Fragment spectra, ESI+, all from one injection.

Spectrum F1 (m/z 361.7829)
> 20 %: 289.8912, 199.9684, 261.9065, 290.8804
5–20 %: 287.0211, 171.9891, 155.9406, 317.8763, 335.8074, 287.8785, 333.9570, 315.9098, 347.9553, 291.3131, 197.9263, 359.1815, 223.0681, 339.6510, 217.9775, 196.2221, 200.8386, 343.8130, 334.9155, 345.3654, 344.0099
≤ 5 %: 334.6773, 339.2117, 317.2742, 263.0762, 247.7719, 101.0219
Likely inorganic or metal-containing ion. Eluted at 18.6 min.

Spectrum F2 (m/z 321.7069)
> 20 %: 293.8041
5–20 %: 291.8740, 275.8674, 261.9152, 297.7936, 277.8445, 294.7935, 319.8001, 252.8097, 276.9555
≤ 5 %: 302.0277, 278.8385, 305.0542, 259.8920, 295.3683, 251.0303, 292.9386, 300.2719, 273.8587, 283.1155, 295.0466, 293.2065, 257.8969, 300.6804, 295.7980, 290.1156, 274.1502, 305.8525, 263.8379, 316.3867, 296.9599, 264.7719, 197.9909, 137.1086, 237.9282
Likely inorganic or metal-containing ion. Eluted at 18.8 min.

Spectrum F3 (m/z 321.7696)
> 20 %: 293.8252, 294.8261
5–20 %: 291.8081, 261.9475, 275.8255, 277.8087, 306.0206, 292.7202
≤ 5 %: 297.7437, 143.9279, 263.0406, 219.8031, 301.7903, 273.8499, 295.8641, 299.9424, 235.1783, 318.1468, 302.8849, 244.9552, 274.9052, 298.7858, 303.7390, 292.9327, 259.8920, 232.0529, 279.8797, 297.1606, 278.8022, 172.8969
Likely inorganic or metal-containing ion. Eluted at 18.7 min.

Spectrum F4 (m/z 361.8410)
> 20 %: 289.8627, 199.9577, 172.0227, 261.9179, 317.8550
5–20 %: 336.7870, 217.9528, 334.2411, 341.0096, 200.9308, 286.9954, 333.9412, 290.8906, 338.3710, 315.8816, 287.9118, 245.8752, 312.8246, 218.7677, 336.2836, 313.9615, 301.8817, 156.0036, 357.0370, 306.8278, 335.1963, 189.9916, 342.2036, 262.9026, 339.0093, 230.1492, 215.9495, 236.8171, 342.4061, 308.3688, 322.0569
Likely inorganic or metal-containing ion. Eluted at 18.5 min.

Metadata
Organism: Fungi
MS platform: amaZon X
Preparation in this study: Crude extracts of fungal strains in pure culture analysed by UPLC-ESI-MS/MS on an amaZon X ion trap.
This injection: method: UPLC-ESI-MS/MS, amaZon X; setting: root endosphere isolate; material: crude extract of pure fungal culture
Data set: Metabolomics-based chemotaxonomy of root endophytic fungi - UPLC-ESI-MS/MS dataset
